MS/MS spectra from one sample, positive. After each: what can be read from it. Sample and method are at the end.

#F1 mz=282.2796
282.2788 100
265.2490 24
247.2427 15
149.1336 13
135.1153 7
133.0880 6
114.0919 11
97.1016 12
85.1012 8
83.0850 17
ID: The ion is C18H36NO+. Retention time: 432 s.

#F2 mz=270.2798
270.2802 100 C17H36NO+ precursor
261.7206 5
253.2726 3
228.2326 57 C14H30NO+ loss of C3H6
226.8632 2
211.2043 2
116.1063 3 C6H14NO+
114.0644 3
102.0913 7 C5H12NO+
96.9359 2
ID: Likely formula C17H35NO ([M+H]+, ion C17H36NO+). A better scan would help confirm this. Retention time: 436 s.
Ranked candidates for C17H35NO [M+H]+: N-dodecylpentanamide, CCCCCCCCCCCCNC(=O)CCCC: 4% | N-propyltetradecanamide, CCCCCCCCCCCCCC(=O)NCCC: 3% | N-(propan-2-yl)tetradecanamide, CCCCCCCCCCCCCC(=O)NC(C)C: 3% | not listed: 90%

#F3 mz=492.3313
490.3890 12
435.3002 11 C25H41NO5+•
362.7743 8
325.2712 7
284.2708 8
283.2639 100 C18H35O2+
208.2230 9
177.1117 13
172.1395 7
89.0610 11
ID: Ion formula probably C28H46NO6+. Retention time: 439 s.

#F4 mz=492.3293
319.2221 7
284.2626 28
283.2630 100 C18H35O2+
144.0760 7
131.0696 7 C6H11O3+
121.0999 7
103.0747 10 C5H11O2+
91.0667 8
89.0605 18
85.1010 10 C6H13+
ID: Ion formula probably C28H46NO6+. A better scan would help confirm this. Retention time: 440 s.

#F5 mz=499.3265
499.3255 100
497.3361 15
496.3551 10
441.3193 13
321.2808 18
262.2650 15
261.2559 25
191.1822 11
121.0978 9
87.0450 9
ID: Fragments with one fitting formula: 87.0450 C4H7O2+. No confident formula. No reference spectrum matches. Retention time: 444 s.

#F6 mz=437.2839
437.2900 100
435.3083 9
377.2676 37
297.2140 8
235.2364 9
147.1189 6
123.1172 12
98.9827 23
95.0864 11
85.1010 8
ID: Fragments with one fitting formula: 123.1172 C9H15+, 95.0864 C7H11+, 85.1010 C6H13+. No confident formula. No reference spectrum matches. Retention time: 444 s.

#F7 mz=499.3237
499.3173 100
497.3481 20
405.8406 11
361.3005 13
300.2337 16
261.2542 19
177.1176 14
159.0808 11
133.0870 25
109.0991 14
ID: No confident formula. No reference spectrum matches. Retention time: 445 s.

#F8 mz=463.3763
429.3708 15
428.3616 8
427.3562 100 C29H47O2+ loss of 2 H2O
283.2649 14 C18H35O2+
254.1513 8
205.1204 15
166.0966 8
165.0899 70
165.0602 8
159.1133 10
ID: Ion formula probably C29H51O4+. A better scan would help confirm this. Retention time: 447 s.

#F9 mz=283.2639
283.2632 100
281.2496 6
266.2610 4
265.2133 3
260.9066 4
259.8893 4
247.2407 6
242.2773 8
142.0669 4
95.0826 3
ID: Ion formula probably C18H35O2+. A better scan would help confirm this. Retention time: 448 s.

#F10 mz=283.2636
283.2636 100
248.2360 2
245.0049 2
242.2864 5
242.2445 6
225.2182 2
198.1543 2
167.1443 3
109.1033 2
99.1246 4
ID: Ion formula probably C18H35O2+. A better scan would help confirm this. Retention time: 449 s.

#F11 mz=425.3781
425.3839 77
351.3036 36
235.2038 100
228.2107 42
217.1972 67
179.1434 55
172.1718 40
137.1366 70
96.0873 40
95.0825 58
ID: Ion formula probably C30H49O+. Retention time: 449 s.

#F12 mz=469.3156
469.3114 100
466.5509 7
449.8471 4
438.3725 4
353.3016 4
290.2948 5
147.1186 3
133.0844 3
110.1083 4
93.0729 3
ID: Ion formula probably C24H46NaO7+. Another ion of the same compound would help confirm this. Retention time: 451 s.

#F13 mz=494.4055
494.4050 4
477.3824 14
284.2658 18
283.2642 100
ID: The ion is C26H56NO7+. Much of the strong signal is not assigned to this ion. Retention time: 453 s.

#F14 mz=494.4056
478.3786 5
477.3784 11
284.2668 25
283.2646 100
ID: The ion is C26H56NO7+. Much of the strong signal is not assigned to this ion. Retention time: 454 s.

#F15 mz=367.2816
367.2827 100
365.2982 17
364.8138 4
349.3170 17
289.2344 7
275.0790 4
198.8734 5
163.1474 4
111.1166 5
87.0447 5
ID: Ion formula probably C20H40NaO4+. A better scan would help confirm this. Retention time: 458 s.

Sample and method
Sample origin: Homo sapiens
Acquired on: maXis impact HD
Run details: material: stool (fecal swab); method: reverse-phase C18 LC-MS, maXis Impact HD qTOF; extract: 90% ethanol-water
Project: American Gut Phase 1 - Metabolomics
